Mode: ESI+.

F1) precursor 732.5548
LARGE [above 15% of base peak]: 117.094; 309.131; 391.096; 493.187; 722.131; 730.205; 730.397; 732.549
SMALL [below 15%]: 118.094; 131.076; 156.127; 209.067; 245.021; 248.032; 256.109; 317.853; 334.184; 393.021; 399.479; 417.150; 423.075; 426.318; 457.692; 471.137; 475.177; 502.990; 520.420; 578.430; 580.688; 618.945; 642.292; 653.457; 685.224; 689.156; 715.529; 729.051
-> Ion formula probably C36H78NO13+. A better scan would help confirm this. Retention 5.4 min.

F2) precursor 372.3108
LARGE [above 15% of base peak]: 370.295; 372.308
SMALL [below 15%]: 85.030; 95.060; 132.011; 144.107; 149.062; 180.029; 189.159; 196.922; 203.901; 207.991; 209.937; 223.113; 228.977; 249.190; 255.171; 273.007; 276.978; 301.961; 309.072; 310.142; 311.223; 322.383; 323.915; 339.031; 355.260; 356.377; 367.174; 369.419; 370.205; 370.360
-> The ion is C21H42NO4+. A better scan would help confirm this. Retention 5.6 min.

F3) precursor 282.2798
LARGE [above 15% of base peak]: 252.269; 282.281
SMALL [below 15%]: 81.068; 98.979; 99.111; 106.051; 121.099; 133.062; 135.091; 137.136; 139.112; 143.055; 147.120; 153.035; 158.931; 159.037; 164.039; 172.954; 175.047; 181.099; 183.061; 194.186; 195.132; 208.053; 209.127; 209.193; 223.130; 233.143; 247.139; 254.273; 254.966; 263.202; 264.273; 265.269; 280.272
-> Ion formula probably C18H36NO+. Retention 5.4 min.

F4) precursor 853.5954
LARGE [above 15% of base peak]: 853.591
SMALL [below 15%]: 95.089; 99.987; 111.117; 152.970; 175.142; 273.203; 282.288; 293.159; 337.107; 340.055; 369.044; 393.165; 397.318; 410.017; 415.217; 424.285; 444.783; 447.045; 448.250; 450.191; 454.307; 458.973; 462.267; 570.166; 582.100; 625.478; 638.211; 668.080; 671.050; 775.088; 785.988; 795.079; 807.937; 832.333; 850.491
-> Ion formula probably C42H86NaO15+. This ion alone may not settle the call. Retention 5.9 min.

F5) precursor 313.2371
LARGE [above 15% of base peak]: 149.060 [C9H9O2+]; 313.234 [C18H33O4+ (precursor)]
SMALL [below 15%]: 105.033 [C7H5O+]
-> Ion formula probably C18H33O4+. A better scan would help confirm this. Retention 5.5 min.

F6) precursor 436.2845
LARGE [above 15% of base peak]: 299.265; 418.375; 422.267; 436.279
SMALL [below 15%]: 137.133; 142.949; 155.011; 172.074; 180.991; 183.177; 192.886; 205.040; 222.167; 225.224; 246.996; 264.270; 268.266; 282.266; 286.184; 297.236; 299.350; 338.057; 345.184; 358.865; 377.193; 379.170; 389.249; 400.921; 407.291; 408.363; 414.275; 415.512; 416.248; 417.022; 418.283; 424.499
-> Ion formula probably C21H43NO6P+. A better scan would help confirm this. Retention 5.7 min.

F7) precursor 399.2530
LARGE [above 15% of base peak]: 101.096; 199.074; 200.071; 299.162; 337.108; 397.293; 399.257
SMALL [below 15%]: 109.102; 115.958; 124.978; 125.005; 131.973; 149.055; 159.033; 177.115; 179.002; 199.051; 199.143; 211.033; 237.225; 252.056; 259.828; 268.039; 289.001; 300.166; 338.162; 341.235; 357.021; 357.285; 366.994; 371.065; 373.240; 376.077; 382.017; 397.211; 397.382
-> Ion formula probably C18H40O7P+. Retention 5.9 min.

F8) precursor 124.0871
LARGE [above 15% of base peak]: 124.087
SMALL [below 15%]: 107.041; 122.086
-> Ion formula probably C6H10N3+. A better scan would help confirm this. Retention 5.8 min.

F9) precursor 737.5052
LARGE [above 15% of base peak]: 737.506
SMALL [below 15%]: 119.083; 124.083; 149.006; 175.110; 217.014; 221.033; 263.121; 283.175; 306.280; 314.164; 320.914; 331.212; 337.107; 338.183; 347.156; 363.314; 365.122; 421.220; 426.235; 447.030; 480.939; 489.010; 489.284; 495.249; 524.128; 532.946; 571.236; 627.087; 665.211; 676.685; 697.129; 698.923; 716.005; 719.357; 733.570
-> Ion formula probably C36H74NaO13+. This ion alone may not settle the call. Retention 5.4 min.

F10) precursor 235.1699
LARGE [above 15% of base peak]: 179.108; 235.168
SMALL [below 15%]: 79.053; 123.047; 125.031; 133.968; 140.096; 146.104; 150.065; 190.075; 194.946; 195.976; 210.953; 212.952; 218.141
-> Ion formula probably C15H23O2+. A better scan would help confirm this. Retention 5.7 min.

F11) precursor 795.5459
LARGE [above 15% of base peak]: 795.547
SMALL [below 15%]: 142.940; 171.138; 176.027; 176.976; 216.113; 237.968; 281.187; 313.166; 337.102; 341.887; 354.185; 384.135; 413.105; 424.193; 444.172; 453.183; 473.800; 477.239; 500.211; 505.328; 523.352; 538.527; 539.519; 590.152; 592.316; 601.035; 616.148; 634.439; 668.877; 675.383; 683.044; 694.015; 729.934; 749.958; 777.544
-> Ion formula probably C39H80NaO14+. This ion alone may not settle the call. Retention 5.7 min.

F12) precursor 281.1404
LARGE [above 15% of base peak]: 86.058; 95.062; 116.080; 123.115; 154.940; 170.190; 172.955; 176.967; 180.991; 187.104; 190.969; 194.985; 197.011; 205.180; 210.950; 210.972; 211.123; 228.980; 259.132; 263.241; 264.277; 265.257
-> Ion formula probably C15H21O5+. A better scan would help confirm this. Much of the strong signal is not assigned to this ion. Retention 5.6 min.

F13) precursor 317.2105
LARGE [above 15% of base peak]: 149.060 [C9H9O2+]; 150.063; 317.208 [C20H29O3+ (precursor)]
SMALL [below 15%]: 105.032 [C7H5O+]; 118.031; 298.314
-> Ion formula probably C20H29O3+. A better scan would help confirm this. Retention 5.9 min.
Chance of each structure for C20H28O3 [M+H]+: COC(=O)C1=C(CCC=C(C)CCC=C(C)C)OC2C=CCC12 (0.06) | CC(C)c1cc(C=O)c(C2(C)CCCC(C)(C)C2C=O)cc1O (0.06) | other (0.88)

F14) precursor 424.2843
LARGE [above 15% of base peak]: 252.269 [C17H34N+]; 406.268 [C20H41NO5P+]; 424.287 [C20H43NO6P+ (precursor)]
SMALL [below 15%]: 87.044 [C4H7O2+]; 109.010; 123.044 [C7H7O2+]; 143.121; 147.114; 155.014; 181.993; 193.093; 201.054; 213.152; 250.811; 253.278; 270.281 [C17H36NO+]; 271.285; 283.259; 283.312; 293.123; 327.150; 350.247 [C17H37NO4P+]; 351.246; 354.988; 367.087; 367.225 [C17H36O6P+]; 369.197; 373.286; 379.262 [C19H40O5P+]; 381.221; 383.063; 387.217; 411.020; 419.184; 422.337; 422.520
-> Tentatively the lipid LPE O-15:1 (C20H42NO6P, [M+H]+). A better scan would help confirm this. Retention 5.9 min.

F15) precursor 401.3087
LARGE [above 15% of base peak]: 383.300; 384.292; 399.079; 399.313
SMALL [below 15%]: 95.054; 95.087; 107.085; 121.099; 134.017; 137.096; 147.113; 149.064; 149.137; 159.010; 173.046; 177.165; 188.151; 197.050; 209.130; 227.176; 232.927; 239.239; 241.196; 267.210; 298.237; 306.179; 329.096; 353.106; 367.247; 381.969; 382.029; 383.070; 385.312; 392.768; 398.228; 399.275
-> The ion is C26H41O3+. A better scan would help confirm this. Retention 5.5 min.

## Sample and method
Source: Homo sapiens
Mass spectrometer: impact
Study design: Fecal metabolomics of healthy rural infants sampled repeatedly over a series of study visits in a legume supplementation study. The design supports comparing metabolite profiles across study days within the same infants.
Extract: ethanol-water (9:1)
Material: feces
Method: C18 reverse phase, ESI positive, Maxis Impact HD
Time: day 0
Clinical group: healthy
Title: Malawi Legume Study
Repository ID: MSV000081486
